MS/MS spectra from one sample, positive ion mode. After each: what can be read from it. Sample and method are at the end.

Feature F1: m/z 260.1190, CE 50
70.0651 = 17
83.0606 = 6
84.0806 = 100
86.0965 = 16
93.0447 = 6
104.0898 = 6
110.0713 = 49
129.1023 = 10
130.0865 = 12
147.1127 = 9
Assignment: Small ions: 147.1127 C6H15N2O2+, 129.1023 C6H13N2O+, 110.0713 C5H8N3+, 93.0447 C5H5N2+, 83.0606 C4H7N2+, 70.0651 C4H8N+. Possible markers: 110.0713 (histidine immonium), 70.0651 (proline immonium). The spectrum may be mixed. RT 14.5 min.

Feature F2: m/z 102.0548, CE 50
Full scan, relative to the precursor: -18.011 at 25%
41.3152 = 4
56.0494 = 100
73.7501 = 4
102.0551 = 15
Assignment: The ion is C4H8NO2+. A better scan would help confirm this. (p = 0.98). RT 14.5 min.
Peak assignments: 102.0551 C4H8NO2+ (precursor) | 56.0494 C3H6N+ loss of CH2O2
Chance of each structure for C4H7NO2 [M+H]+: 2-hydroxybut-3-enamide, C=CC(O)C(N)=O, p=0.25 | 3-amino-2-methylacrylic acid, CC(=CN)C(=O)O, p=0.04 | azetidin-2-yl formate, O=COC1CCN1, p=0.04 | not listed, p=0.67

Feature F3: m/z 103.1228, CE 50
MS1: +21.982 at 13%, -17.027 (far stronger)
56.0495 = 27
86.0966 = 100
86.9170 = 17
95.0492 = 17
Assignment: Ion C5H15N2+, likely [M+H]+ of C5H14N2; structure open. Likely class: Organonitrogen compounds. (p = 0.84). RT 14.4 min.
Peak assignments: 86.0966 C5H12N+ loss of NH3 | 56.0495 C3H6N+ loss of C2H9N
Chance of each structure for C5H14N2 [M+H]+: Cadaverine, NCCCCCN, p=0.12 | Dimethylaminopropylamine, CN(C)CCCN, p=0.09 | not listed, p=0.79

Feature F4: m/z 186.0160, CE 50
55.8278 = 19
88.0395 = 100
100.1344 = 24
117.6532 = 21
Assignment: Ion C3H9NO6P+, likely [M+H]+ of C3H8NO6P; structure open. A better scan would help confirm this. (p = 0.78). RT 14.5 min.
Peak assignments: 88.0395 C3H6NO2+ loss of H3PO4
Chance of each structure for C3H8NO6P [M+H]+: O-phosphoserine, NC(COP(=O)(O)O)C(=O)O, p=0.39 | 2-(phosphonomethylamino)ethaneperoxoic acid, O=C(CNCP(=O)(O)O)OO, p=0.05 | not listed, p=0.56

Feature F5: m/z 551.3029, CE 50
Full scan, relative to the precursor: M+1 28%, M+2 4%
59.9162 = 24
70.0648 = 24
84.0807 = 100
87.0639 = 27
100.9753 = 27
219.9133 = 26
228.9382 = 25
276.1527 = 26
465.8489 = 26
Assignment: Tentative composition C22H43N6O10+. This ion alone may not settle the call. RT 14.5 min.

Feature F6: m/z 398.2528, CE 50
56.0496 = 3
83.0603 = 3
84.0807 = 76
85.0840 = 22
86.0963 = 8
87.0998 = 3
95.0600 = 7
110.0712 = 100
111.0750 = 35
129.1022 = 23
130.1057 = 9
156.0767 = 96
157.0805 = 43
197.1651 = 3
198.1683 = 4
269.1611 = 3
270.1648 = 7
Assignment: Small ions: 156.0767 C6H10N3O2+, 129.1022 C6H13N2O+, 110.0712 C5H8N3+, 95.0600 C5H7N2+, 86.0963 C5H12N+, 84.0807 C5H10N+. Possible markers: 110.0712 (histidine immonium), 84.0807 (lysine or pipecolate immonium). RT 14.5 min.

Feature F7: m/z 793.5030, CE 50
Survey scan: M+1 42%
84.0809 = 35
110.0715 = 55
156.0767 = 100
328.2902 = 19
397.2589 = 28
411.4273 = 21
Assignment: Tentative composition C36H65N12O8+. Likely class: Polypeptides. (p = 0.87). RT 14.5 min.
Peak assignments: 156.0767 C6H10N3O2+ | 110.0715 C5H8N3+ | 84.0809 C5H10N+

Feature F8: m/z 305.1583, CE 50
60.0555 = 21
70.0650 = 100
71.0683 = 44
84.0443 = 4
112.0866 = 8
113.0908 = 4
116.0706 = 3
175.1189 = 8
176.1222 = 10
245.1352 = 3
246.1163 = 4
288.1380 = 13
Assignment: Small ions: 112.0866 C5H10N3+, 70.0650 C4H8N+. Possible markers: 70.0650 (proline immonium). The spectrum may be mixed. RT 14.5 min.

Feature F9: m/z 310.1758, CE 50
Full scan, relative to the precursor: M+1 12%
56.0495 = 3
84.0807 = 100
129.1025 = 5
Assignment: [M+H]+ of C15H23N3O4; a weak lead is H-Lys-Tyr-OH, NCCCCC(N)C(=O)NC(Cc1ccc(O)cc1)C(=O)O or something close to it. Likely class: Carboxylic acids and derivatives. (p = 0.53). RT 14.4 min.
Peak assignments: 129.1025 C6H13N2O+ | 84.0807 C5H10N+
Chance of each structure for C15H23N3O4 [M+H]+: H-Lys-Tyr-OH, NCCCCC(N)C(=O)NC(Cc1ccc(O)cc1)C(=O)O, p=0.35 | tyrosyllysine, NCCCCC(NC(=O)C(N)Cc1ccc(O)cc1)C(=O)O, p=0.07 | not listed, p=0.58

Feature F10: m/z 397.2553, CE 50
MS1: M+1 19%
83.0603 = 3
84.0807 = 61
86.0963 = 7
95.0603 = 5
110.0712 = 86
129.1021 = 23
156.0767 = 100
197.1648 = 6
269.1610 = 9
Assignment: [M+H]+ of C18H32N6O4; a weak lead is CC(C)CC(NC(=O)C(Cc1cnc[nH]1)NC(=O)C(N)CCCCN)C(=O)O or something close to it. Likely class: Polypeptides. (p = 0.53). RT 14.5 min.
Peak assignments: 269.1610 C12H21N4O3+ | 197.1648 C11H21N2O+ | 156.0767 C6H10N3O2+ | 129.1021 C6H13N2O+ | 110.0712 C5H8N3+ | 95.0603 C5H7N2+ | 86.0963 C5H12N+ | 84.0807 C5H10N+

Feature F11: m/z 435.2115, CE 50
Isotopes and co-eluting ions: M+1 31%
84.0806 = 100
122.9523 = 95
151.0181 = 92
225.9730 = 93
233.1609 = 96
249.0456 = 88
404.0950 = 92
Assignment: Tentative composition C18H32KN6O4+. This ion alone may not settle the call. Much of the strong signal is not assigned to this ion. RT 14.5 min.

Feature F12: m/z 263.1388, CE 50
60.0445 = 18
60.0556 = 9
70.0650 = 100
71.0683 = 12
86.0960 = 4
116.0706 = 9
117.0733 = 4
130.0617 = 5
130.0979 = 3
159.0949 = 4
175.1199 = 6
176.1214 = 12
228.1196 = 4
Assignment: Ion C14H19N2O3+, likely [M+H]+ of C14H18N2O3; structure open. A better scan would help confirm this. (p = 0.91) The spectrum may be mixed. RT 14.5 min.
Peak assignments: 116.0706 C5H10NO2+ | 86.0960 C5H12N+ | 70.0650 C4H8N+ | 60.0445 C2H6NO+
Chance of each structure for C14H18N2O3 [M+H]+: Prolylyphenylalanine, O=C(O)C(Cc1ccccc1)NC(=O)C1CCCN1, p=0.29 | not listed, p=0.71

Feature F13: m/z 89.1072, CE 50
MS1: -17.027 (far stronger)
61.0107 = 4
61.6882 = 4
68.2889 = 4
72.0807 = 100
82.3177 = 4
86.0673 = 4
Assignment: Ion C4H13N2+, likely [M+H]+ of C4H12N2; structure open. Likely class: Organonitrogen compounds. (p = 0.89). RT 14.5 min.
Peak assignments: 72.0807 C4H10N+ loss of NH3
Chance of each structure for C4H12N2 [M+H]+: Putrescine, NCCCCN, p=0.37 | 1,1-Dimethylethylenediamine, CN(C)CCN, p=0.04 | not listed, p=0.59

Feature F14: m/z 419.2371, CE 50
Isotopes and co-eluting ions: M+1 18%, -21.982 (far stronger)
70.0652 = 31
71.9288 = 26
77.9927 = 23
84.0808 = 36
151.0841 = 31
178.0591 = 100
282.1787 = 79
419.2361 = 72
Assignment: Ion C18H32N6NaO4+, likely [M+Na]+ of C18H32N6O4; structure open. Likely class: Polypeptides. (p = 0.95). RT 14.4 min.
Peak assignments: 419.2361 C18H32N6NaO4+ (precursor) | 282.1787 C12H25N3NaO3+ | 178.0591 C6H9N3NaO2+ | 151.0841 C6H12N2NaO+ | 84.0808 C5H10N+ | 70.0652 C4H8N+
Chance of each structure for C18H32N6O4 [M+Na]+: CCC(C)C(NC(=O)C(N)CCCCN)C(=O)NC(Cc1cnc[nH]1)C(=O)O, p=0.07 | CC(C)CC(N)C(=O)NC(CCCCN)C(=O)NC(Cc1cnc[nH]1)C(=O)O, p=0.04 | CC(C)CC(NC(=O)C(N)CCCCN)C(=O)NC(Cc1cnc[nH]1)C(=O)O, p=0.03 | not listed, p=0.86

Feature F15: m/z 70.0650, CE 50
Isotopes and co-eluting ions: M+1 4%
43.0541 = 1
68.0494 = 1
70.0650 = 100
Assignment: The ion is C4H8N+. (p = 0.99). RT 14.5 min.
Peak assignments: 70.0650 C4H8N+ (precursor) | 43.0541 C3H7+ loss of HCN

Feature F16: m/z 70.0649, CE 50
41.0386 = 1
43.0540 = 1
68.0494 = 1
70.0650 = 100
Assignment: The ion is C4H8N+. (p = 0.99). RT 14.5 min.
Peak assignments: 70.0650 C4H8N+ (precursor) | 43.0540 C3H7+ loss of HCN | 41.0386 C3H5+ loss of CH3N

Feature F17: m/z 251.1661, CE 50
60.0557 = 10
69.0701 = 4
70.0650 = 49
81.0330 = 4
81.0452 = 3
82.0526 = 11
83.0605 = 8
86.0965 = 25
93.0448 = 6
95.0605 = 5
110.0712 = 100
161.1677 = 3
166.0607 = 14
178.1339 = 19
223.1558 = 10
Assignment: Unassigned. The spectrum may be mixed. RT 14.5 min.

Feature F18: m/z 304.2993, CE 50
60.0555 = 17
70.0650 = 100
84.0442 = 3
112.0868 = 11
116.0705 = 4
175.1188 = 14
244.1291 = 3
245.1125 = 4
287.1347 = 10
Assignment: [M]+ of C21H38N; a weak lead is Benzododecinium, CCCCCCCCCCCC[N+](C)(C)Cc1ccccc1 or something close to it. (p = 0.68) The spectrum may be mixed. RT 14.5 min.
Peak assignments: 70.0650 C4H8N+
Chance of each structure for C21H38N [M]+: Benzododecinium, CCCCCCCCCCCC[N+](C)(C)Cc1ccccc1, p=0.68 | not listed, p=0.32

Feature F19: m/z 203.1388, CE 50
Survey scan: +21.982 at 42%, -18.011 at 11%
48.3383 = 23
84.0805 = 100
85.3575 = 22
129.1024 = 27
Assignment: The ion is C9H19N2O3+. A better scan would help confirm this. (p = 0.97). RT 14.5 min.
Peak assignments: 129.1024 C6H13N2O+ loss of C3H6O2 | 84.0805 C5H10N+

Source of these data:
Sample origin: Escherichia coli
Instrument: Thermo Orbitrap Exploris 240
Dose: 4x MIC
Time: 2 h
Material: culture supernatant
Strain: clinical isolate
Dataset: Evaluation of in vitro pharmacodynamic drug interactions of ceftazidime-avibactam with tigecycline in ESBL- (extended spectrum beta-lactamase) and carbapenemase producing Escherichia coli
